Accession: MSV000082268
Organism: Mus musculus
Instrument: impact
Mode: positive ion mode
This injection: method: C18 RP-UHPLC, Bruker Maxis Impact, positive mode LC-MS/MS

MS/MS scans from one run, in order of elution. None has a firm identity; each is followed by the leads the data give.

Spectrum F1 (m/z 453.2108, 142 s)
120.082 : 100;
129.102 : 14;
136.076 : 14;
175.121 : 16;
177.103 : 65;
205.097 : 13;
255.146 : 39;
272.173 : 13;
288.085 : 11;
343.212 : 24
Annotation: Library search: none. Formula: undetermined.

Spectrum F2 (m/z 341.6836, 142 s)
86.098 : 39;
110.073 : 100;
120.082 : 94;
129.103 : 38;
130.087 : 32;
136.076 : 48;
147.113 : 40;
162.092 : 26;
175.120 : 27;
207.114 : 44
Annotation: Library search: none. Formula: undetermined.

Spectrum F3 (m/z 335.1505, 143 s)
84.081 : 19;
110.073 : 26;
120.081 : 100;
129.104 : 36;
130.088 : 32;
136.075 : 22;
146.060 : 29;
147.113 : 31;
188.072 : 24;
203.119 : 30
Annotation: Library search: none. Formula: undetermined. Fragments with one fitting formula: 84.081 C5H10N+. Commonly read as 84.081 (lysine or pipecolate immonium), though other structures fit.
